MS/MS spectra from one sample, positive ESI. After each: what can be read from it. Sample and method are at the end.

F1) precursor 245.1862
69.0696,"11" [C5H9+ loss of C7H16N2O3]
70.0649,"10" [C4H8N+ loss of C8H17NO3]
84.0441,"3"
86.0959,"100" [C5H12N+ loss of C7H13NO3]
87.0992,"5"
120.0809,"4"
132.1025,"4"
-> Tentatively H-Leu-Ile-OH, CCC(C)C(NC(=O)C(N)CC(C)C)C(=O)O or a related isomer (C12H24N2O3, [M+H]+). (p = 0.57). It comes off at 6.7 min.

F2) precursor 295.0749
55.0169,"4"
56.0493,"3"
58.9949,"6" [C2H3S+]
70.0646,"6" [C4H8N+]
76.0207,"13" [C2H6NS+]
77.0380,"7" [C6H5+]
84.0807,"5" [C5H10N+]
92.0494,"7" [C6H6N+]
105.0017,"4"
120.0453,"14" [C7H6NO+ loss of C6H9NO3S]
122.0269,"26" [C3H8NO2S+ loss of C10H7NO2]
128.0493,"6" [C9H6N+ loss of C4H9NO4S]
130.0285,"6"
156.0448,"9" [C10H6NO+ loss of C3H9NO3S]
174.0552,"100" [C10H8NO2+ loss of C3H7NO2S]
175.0583,"10"
-> Likely formula C13H14N2O4S ([M+H]+, ion C13H15N2O4S+). (p = 0.89). It comes off at 7.2 min.

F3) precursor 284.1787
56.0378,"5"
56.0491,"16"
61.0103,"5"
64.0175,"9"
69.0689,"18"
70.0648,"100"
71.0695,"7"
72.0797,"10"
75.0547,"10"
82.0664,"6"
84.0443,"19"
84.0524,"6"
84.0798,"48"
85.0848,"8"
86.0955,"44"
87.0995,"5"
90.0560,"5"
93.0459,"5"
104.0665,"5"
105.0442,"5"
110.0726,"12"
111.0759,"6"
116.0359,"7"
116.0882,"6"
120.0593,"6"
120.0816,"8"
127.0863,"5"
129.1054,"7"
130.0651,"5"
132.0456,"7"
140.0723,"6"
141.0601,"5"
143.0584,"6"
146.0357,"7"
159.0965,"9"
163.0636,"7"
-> Low-mass fragments fit 120.0816 C8H10N+, 84.0443 C4H6NO+, 70.0648 C4H8N+, 56.0491 C3H6N+. It comes off at 7.3 min.

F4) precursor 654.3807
70.0648,"100" [C4H8N+]
71.0679,"3"
72.0806,"7" [C4H10N+]
86.0961,"31" [C5H12N+]
87.0546,"3"
98.0604,"7" [C5H8NO+]
110.0711,"6" [C5H8N3+]
130.0513,"4"
141.1032,"6" [C7H13N2O+]
147.0779,"3"
155.1176,"11" [C8H15N2O+]
169.1335,"4"
183.1129,"4"
183.1489,"5" [C10H19N2O+]
195.1136,"4" [C10H15N2O2+]
197.1300,"3"
200.1399,"15" [C9H18N3O2+]
228.1349,"11" [C10H18N3O3+]
244.1297,"13" [C10H18N3O4+]
245.1134,"12" [C10H17N2O5+]
246.1181,"3"
308.1956,"8"
310.2120,"4"
314.1710,"7" [C14H24N3O5+]
325.1890,"3"
330.2023,"5" [C15H28N3O5+]
427.2556,"65" [C20H35N4O6+]
428.2601,"15"
429.2602,"4"
-> Likely formula C30H51N7O9 ([M+H]+, ion C30H52N7O9+). (p = 0.90). It comes off at 8.2 min.
Structure candidates for C30H51N7O9 [M+H]+, most likely first: CCC(C)C(NC(=O)C(N)CC(N)=O)C(=O)N1CCCC1C(=O)N1CCCC1C(=O)NC(CC(C)C)C(=O)NC(C(=O)O)C(C)O: 0.52; CC(C)CC(NC(=O)C1CCCN1C(=O)C1CCCN1C(=O)C(CC(C)C)NC(=O)C(N)CC(N)=O)C(=O)NC(C(=O)O)C(C)O: 0.06; CCC(C)C(NC(=O)C1CCCN1C(=O)C1CCCN1C(=O)C(NC(=O)C(N)CC(N)=O)C(C)CC)C(=O)NC(C(=O)O)C(C)O (in silico): 0.03; something else: 0.39

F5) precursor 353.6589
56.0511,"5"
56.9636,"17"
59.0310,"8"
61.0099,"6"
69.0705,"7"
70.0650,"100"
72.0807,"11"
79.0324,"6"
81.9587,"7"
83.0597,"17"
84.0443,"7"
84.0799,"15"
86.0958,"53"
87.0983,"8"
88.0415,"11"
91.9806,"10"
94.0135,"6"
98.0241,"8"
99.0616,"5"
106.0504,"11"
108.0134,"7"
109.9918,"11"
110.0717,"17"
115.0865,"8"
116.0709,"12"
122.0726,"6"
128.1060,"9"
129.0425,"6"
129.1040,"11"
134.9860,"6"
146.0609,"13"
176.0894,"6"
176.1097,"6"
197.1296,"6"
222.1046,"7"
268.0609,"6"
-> Low-mass fragments fit 116.0709 C5H10NO2+, 115.0865 C5H11N2O+, 110.0717 C5H8N3+, 106.0504 C3H8NO3+, 98.0241 C4H4NO2+, 84.0443 C4H6NO+, 72.0807 C4H10N+, 70.0650 C4H8N+, 69.0705 C5H9+. It comes off at 8.5 min.

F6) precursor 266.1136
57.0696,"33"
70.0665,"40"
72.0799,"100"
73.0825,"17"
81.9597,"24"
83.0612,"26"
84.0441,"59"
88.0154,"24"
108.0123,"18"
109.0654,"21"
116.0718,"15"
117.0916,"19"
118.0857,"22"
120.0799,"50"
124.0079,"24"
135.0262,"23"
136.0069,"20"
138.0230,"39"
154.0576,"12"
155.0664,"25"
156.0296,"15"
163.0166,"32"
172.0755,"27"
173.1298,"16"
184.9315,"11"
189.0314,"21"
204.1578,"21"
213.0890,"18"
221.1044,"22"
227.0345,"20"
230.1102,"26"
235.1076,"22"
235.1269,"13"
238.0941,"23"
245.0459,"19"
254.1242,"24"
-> Low-mass fragments fit 156.0296 C6H6NO4+, 117.0916 C6H13O2+, 109.0654 C7H9O+, 84.0441 C4H6NO+, 83.0612 C4H7N2+, 57.0696 C4H9+. It comes off at 8.6 min.

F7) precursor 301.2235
57.0692,"30" [C4H9+]
60.0551,"31"
67.0532,"18"
70.0320,"14"
70.0648,"60" [C4H8N+]
72.0798,"15"
86.0955,"20"
87.1026,"15"
112.0895,"16"
115.0868,"21" [C5H11N2O+ loss of C9H18N2O2]
116.0702,"66" [C5H10NO2+ loss of C9H19N3O]
119.0840,"14"
123.0802,"14" [C8H11O+ loss of C6H18N4O2]
127.0866,"11" [C6H11N2O+ loss of C8H18N2O2]
138.0696,"13"
157.0969,"15" [C7H13N2O2+ loss of C7H16N2O]
157.1085,"14" [C6H13N4O+ loss of C8H16O2]
158.0930,"63" [C6H12N3O2+ loss of C8H17NO]
159.0657,"13"
164.0835,"11" [C10H12O2+•]
175.1201,"60" [C6H15N4O2+ loss of C8H14O]
195.1503,"15" [C11H19N2O+ loss of C3H10N2O2]
198.1836,"13"
215.1395,"13" [C10H19N2O3+ loss of C4H10N2]
224.1436,"13"
229.1522,"13"
238.1037,"18"
241.1879,"24"
241.2118,"16"
242.1728,"35"
242.2040,"14"
243.1752,"19"
283.2130,"12" [C14H27N4O2+ loss of H2O]
284.2010,"21"
285.1971,"11"
301.2237,"100" [precursor]
-> Likely formula C14H28N4O3 ([M+H]+, ion C14H29N4O3+). (p = 0.80). It comes off at 9.5 min.

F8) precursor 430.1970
70.0649,"100" [C4H8N+]
71.0673,"5"
72.0804,"36" [C4H10N+]
74.0582,"5"
81.0448,"5" [C4H5N2+]
84.0447,"12" [C4H6NO+]
86.0954,"16"
98.0228,"5"
110.0730,"5"
116.0704,"10" [C5H10NO2+]
120.0798,"8"
121.0648,"4"
128.0493,"6" [C9H6N+]
130.0499,"5" [C5H8NO3+]
130.0650,"4"
140.0007,"4"
143.1170,"6"
155.0824,"7" [C7H11N2O2+]
173.0846,"4"
173.1282,"5" [C8H17N2O2+]
183.1510,"8"
190.0634,"5"
191.0793,"4"
197.1285,"4" [C10H17N2O2+]
211.1422,"7"
213.1588,"5"
226.1200,"7"
227.1058,"4"
244.1311,"10"
263.1116,"4"
301.0813,"4"
310.1617,"12"
332.1709,"6"
380.6639,"16"
381.1679,"12" [C21H23N3O4+•]
407.1931,"5"
-> Tentative composition C22H28N3O6+. (p = 0.58). It comes off at 9.5 min.

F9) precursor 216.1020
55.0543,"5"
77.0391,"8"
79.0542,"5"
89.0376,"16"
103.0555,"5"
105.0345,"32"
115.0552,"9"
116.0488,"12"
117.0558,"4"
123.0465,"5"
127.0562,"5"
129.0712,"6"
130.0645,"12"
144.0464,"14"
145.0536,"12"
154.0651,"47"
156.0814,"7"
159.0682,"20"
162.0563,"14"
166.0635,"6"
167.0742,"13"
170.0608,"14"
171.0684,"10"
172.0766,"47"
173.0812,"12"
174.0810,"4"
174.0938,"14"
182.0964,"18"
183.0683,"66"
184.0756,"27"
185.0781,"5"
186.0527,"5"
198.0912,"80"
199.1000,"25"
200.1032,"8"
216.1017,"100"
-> Mass differences fit H2O to 198.0912, CH4O to 184.0756, C2H6O to 170.0608. Ranked ion formulas (unconfirmed): C13H14NO2+ (score 0.96, explains 60%). Top candidate: [M+H]+ of C13H13NO2. If C13H14NO2+: assigned ions: 198.0912 C13H12NO+, 184.0756 C12H10NO+, 172.0766 C11H10NO+, 170.0608 C11H8NO+, 156.0814 C11H10N+, 154.0651 C11H8N+, 130.0645 C9H8N+, 116.0488 C8H6N+, 115.0552 C9H7+, 105.0345 C7H5O+, 79.0542 C6H7+, 77.0391 C6H5+, 55.0543 C4H7+. It comes off at 9.7 min.

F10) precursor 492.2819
70.0648,"100" [C4H8N+]
71.0679,"6"
72.0799,"20"
74.0593,"5" [C3H8NO+]
84.0442,"9" [C4H6NO+]
86.0984,"4"
101.0708,"7" [C4H9N2O+]
112.0761,"4"
120.0810,"4" [C8H10N+]
126.0564,"5"
140.0705,"18" [C7H10NO2+]
167.0809,"4"
169.1332,"13" [C9H17N2O+]
184.1074,"7"
185.0918,"7" [C8H13N2O3+]
195.0780,"3"
195.1130,"4"
197.1289,"10" [C10H17N2O2+]
202.1197,"5" [C8H16N3O3+]
212.1015,"7"
230.1148,"5" [C9H16N3O4+]
263.1391,"24" [C14H19N2O3+]
264.1442,"6"
296.1970,"9" [C15H26N3O3+ loss of C9H12N2O3]
360.1917,"20" [C19H26N3O4+ loss of C5H12N2O2]
361.1956,"5"
395.2660,"5" [C20H35N4O4+ loss of C4H3NO2]
-> Likely formula C24H34N4O6 ([M+NH4]+, ion C24H38N5O6+). (p = 0.77). It comes off at 9.8 min.

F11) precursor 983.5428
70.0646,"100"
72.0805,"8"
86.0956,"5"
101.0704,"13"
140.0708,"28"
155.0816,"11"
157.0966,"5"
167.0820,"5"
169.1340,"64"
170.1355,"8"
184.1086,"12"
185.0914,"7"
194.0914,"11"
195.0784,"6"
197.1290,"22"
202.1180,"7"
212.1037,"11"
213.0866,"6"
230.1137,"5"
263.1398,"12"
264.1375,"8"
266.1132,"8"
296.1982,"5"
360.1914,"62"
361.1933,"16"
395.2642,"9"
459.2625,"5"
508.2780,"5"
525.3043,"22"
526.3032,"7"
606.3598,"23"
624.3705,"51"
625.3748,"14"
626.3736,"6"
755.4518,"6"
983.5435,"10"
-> Low-mass fragments fit 169.1340 C9H17N2O+, 167.0820 C8H11N2O2+, 155.0816 C7H11N2O2+, 140.0708 C7H10NO2+, 72.0805 C4H10N+. It comes off at 9.8 min.

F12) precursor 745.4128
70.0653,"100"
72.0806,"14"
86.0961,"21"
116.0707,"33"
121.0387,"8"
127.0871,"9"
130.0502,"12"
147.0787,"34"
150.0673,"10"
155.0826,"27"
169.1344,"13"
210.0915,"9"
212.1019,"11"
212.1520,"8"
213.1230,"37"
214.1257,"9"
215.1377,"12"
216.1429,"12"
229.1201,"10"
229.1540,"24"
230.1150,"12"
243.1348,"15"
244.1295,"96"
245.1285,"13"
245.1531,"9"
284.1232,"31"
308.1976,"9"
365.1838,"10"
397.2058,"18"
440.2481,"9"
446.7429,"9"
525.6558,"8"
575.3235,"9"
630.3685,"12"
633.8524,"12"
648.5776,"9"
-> Low-mass fragments fit 169.1344 C9H17N2O+, 130.0502 C5H8NO3+, 127.0871 C6H11N2O+, 116.0707 C5H10NO2+, 86.0961 C5H12N+, 72.0806 C4H10N+, 70.0653 C4H8N+. It comes off at 10.0 min.

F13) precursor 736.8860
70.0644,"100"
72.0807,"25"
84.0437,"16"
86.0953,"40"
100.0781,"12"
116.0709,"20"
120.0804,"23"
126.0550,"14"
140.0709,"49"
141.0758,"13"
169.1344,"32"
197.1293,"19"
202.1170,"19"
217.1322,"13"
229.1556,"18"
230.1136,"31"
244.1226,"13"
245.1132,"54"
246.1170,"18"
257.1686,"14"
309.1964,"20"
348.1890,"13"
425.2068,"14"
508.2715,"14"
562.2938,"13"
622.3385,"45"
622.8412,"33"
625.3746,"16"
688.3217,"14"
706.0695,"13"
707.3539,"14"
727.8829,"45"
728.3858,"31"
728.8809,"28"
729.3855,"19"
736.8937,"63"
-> Low-mass fragments fit 169.1344 C9H17N2O+, 140.0709 C7H10NO2+, 126.0550 C6H8NO2+, 120.0804 C8H10N+, 116.0709 C5H10NO2+, 72.0807 C4H10N+. It comes off at 10.2 min.

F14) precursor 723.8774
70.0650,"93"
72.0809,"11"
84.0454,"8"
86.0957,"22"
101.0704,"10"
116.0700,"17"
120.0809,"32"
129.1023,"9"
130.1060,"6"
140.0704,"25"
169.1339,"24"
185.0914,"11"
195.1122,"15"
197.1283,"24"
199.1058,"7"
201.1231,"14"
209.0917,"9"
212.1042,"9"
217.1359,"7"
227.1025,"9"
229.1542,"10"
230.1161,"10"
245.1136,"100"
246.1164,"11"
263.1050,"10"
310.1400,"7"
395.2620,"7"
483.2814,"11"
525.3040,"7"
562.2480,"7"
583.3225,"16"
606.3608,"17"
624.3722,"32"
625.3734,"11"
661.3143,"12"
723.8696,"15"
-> Low-mass fragments fit 169.1339 C9H17N2O+, 129.1023 C6H13N2O+, 120.0809 C8H10N+, 72.0809 C4H10N+, 70.0650 C4H8N+. It comes off at 10.2 min.

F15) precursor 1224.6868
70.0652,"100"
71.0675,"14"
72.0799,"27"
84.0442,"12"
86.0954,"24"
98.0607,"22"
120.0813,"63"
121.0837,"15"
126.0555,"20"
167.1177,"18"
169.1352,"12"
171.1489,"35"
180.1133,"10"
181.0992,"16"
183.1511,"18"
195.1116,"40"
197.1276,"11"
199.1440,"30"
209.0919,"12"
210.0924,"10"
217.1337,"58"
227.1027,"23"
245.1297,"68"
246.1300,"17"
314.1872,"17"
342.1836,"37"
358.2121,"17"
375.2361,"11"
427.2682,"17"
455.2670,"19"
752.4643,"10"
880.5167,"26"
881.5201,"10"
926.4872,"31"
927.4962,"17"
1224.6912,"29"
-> Low-mass fragments fit 126.0555 C6H8NO2+, 120.0813 C8H10N+, 98.0607 C5H8NO+, 84.0442 C4H6NO+, 70.0652 C4H8N+. It comes off at 10.5 min.

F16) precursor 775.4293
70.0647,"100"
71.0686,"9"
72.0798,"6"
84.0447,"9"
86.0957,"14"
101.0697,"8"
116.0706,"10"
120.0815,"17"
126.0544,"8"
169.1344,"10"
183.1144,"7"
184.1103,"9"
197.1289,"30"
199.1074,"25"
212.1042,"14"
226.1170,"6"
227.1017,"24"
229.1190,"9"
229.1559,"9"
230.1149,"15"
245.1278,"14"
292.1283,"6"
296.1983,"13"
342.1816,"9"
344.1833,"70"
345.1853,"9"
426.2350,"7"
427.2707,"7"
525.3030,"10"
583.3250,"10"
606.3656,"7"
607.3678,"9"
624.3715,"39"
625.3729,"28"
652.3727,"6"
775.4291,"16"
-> Low-mass fragments fit 169.1344 C9H17N2O+, 120.0815 C8H10N+, 116.0706 C5H10NO2+, 84.0447 C4H6NO+, 70.0647 C4H8N+. It comes off at 10.6 min.

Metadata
Organism or sample type: Pseudomonas aeruginosa
Mass spectrometer: timsTOF Pro
Sample: medium: LB medium; extract: methanol; strain: isolate MHH16563; time: grown to OD600 about 2; method: reversed-phase C18 LC-MS, ESI positive, timsTOF Pro; material: bacterial cell pellet
Project: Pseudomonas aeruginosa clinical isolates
Keywords: Pseudomonas aeruginosa
